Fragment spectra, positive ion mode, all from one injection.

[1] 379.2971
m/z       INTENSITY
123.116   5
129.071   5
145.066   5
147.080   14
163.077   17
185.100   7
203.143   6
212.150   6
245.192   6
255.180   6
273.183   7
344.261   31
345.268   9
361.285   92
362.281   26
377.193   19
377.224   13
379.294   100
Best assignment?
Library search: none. Tentative formulas, best first: C22H39N2O3+ (score 0.92, explains 59%). If right, neutral C22H38N2O3, [M+H]+. Losses from the precursor: H2O + NH3 to 344.261. Low-mass fragments fit 129.071 C10H9+. Retention time: 4.2 min.

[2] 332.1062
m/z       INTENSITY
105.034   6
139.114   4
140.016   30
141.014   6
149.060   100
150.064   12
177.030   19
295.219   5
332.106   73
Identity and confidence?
Best ion formula, uncertain: C18H19ClNO3+. This scan alone may not settle the call. (p = 0.77). Retention time: 4.4 min.

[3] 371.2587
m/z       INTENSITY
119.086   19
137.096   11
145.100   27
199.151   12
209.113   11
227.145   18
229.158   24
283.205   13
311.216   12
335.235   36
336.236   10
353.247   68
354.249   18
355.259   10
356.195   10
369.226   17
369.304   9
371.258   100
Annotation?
Composition C24H35O3+; not identified further. Retention time: 4.2 min.

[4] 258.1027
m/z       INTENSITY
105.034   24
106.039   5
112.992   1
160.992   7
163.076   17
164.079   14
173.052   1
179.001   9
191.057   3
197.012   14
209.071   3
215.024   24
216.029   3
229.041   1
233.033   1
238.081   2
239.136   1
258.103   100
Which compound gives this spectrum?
Likely calcium adduct ion: CaC10H20NO4+. (p = 0.52). Retention time: 3.9 min.

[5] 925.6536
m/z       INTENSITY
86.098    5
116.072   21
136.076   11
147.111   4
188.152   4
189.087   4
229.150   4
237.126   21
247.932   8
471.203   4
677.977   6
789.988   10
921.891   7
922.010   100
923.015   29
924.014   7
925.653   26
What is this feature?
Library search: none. No confident formula. Low-mass fragments fit 116.072 C5H10NO2+, 86.098 C5H12N+. Retention time: 4.2 min.

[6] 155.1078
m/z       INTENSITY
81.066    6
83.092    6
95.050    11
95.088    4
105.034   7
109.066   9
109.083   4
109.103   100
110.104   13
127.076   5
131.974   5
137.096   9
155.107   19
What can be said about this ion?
Likely formula C9H14O2 ([M+H]+, ion C9H15O2+). This scan alone may not settle the call. (p = 0.91). Retention time: 4.2 min.
Possible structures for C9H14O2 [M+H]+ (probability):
0.34 4-methyl-2-propan-2-yl-2,3-dihydropyran-6-one, CC1=CC(=O)OC(C(C)C)C1
0.14 2-nonen-4-olide, CCCCCC1C=CC(=O)O1
0.03 2-butan-2-yl-2,3-dihydropyran-6-one, CCC(C)C1CC=CC(=O)O1
0.03 2-butyl-3-methyl-2H-furan-5-one, CCCCC1OC(=O)C=C1C
0.03 2-(3-methylcyclohexen-1-yl)acetic acid, CC1C=C(CC(=O)O)CCC1
0.43 other

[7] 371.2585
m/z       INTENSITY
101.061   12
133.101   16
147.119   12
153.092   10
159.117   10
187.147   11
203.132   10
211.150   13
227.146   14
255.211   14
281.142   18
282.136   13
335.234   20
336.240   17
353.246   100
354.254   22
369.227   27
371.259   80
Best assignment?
Composition C24H35O3+; not identified further. This scan alone may not settle the call. Retention time: 4.2 min.

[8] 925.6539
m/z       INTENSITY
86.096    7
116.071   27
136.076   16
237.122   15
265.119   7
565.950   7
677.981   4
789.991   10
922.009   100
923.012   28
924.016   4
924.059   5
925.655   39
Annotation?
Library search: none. No confident formula. Low-mass fragments fit 116.071 C5H10NO2+, 86.096 C5H12N+. Retention time: 4.1 min.

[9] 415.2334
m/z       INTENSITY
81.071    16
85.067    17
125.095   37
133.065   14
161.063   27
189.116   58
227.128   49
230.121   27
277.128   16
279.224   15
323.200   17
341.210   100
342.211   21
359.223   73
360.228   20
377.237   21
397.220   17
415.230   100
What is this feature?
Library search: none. No confident formula. Low-mass fragments fit 81.071 C6H9+. Retention time: 4.2 min.

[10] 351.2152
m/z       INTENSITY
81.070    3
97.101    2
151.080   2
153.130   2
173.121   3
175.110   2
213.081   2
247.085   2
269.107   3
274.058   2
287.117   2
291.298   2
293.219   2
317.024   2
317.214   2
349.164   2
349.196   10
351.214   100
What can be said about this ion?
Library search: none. No confident formula. Low-mass fragments fit 97.101 C7H13+, 81.070 C6H9+. Retention time: 4.3 min.

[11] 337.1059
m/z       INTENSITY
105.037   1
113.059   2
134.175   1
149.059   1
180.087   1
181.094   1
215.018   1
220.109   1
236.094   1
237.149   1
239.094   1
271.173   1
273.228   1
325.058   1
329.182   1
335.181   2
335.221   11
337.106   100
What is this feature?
Composition C18H18NaO5+; not identified further. This ion alone may not settle the call. Retention time: 4.2 min.

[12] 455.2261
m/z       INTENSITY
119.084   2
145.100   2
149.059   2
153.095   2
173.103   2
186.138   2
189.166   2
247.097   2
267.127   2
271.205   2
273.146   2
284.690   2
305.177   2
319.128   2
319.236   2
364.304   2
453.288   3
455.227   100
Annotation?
Best ion formula, uncertain: C21H36NaO9+. This scan alone may not settle the call. Retention time: 4.2 min.

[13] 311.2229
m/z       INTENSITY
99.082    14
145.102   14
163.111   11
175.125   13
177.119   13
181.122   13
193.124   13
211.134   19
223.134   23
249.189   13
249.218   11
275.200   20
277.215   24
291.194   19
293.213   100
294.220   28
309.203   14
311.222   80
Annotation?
Likely formula C18H30O4 ([M+H]+, ion C18H31O4+). (p = 0.71). Retention time: 4.3 min.

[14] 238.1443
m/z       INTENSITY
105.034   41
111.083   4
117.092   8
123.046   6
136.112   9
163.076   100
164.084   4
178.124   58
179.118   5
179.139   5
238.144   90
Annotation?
Likely formula C13H19NO3 ([M+H]+, ion C13H20NO3+). (p = 0.80). Retention time: 4.3 min.

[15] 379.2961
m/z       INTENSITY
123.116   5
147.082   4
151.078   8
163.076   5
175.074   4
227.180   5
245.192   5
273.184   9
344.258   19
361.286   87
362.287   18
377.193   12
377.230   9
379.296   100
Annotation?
Composition C22H39N2O3+; not identified further. This scan alone may not settle the call. (p = 0.92). Retention time: 4.2 min.

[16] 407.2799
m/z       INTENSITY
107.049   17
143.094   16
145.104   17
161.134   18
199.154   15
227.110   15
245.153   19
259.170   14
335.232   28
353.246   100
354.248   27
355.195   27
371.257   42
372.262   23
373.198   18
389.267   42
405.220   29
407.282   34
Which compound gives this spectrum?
Composition C24H39O5+; not identified further. This scan alone may not settle the call. Retention time: 4.1 min.

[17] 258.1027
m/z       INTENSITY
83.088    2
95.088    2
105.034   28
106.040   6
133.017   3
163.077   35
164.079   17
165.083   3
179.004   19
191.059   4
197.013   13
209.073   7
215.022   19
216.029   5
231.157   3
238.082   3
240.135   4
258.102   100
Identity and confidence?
Likely calcium adduct ion: CaC10H20NO4+. (p = 0.52). Retention time: 3.9 min.

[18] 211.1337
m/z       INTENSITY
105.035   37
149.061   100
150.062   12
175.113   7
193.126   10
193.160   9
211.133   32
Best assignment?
Composition C12H19O3+; not identified further. This scan alone may not settle the call. (p = 0.97). Retention time: 4.3 min.

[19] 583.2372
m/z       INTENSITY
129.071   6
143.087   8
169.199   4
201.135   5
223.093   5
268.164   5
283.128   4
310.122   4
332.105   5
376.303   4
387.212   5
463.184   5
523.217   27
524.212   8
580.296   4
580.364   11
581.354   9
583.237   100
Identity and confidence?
Best ion formula, uncertain: C26H40NaO13+. Retention time: 4.4 min.

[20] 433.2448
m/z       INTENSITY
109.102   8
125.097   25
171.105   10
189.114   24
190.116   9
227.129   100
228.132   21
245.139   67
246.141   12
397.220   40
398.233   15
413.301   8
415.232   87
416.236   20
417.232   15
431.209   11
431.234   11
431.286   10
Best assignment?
Best ion formula, uncertain: C21H37O9+. Retention time: 4.2 min.

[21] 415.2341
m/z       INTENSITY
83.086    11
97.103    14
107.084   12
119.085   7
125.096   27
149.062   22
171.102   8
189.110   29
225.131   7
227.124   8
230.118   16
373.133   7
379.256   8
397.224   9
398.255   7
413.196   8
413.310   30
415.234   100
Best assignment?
Composition C21H35O8+; not identified further. This scan alone may not settle the call. Retention time: 4.1 min.

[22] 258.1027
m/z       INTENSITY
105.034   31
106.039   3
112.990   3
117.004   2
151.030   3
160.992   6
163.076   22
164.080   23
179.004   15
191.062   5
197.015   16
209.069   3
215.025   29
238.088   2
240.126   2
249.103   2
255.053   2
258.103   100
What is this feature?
Likely calcium adduct ion: CaC10H20NO4+. (p = 0.52). Retention time: 3.9 min.

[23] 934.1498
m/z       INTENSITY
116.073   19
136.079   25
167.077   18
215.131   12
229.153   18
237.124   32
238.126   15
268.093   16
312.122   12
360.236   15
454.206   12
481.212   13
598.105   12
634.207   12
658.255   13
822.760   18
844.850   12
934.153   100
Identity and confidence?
[M+Na]+ of C27H44N7O20P3S; best candidate, uncertain: 3-Hydroxy-3-methylglutaryl-CoA, CC(O)(CC(=O)O)CC(=O)SCCNC(=O)CCNC(=O)C(O)C(C)(C)COP(=O)(O)OP(=O)(O)OCC1OC(n2cnc3c(N)ncnc32)C(O)C1OP(=O)(O)O. (p = 0.58). Retention time: 4.3 min.
Possible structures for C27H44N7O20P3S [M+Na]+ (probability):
0.58 3-Hydroxy-3-methylglutaryl-CoA, CC(O)(CC(=O)O)CC(=O)SCCNC(=O)CCNC(=O)C(O)C(C)(C)COP(=O)(O)OP(=O)(O)OCC1OC(n2cnc3c(N)ncnc32)C(O)C1OP(=O)(O)O
0.42 other

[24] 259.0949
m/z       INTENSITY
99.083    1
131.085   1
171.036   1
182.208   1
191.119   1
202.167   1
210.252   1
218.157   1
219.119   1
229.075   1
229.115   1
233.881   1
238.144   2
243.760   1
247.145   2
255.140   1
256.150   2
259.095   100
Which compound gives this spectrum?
Best ion formula, uncertain: C13H16NaO4+. This scan alone may not settle the call. Retention time: 4.1 min.

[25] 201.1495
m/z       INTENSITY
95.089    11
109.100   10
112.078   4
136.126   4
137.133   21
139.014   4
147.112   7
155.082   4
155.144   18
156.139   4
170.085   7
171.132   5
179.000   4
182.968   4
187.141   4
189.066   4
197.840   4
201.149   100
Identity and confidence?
Best ion formula, uncertain: C11H21O3+. Retention time: 3.9 min.

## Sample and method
Mass spectrometer: maXis
Run type: blank
Study: Danone fermentation study
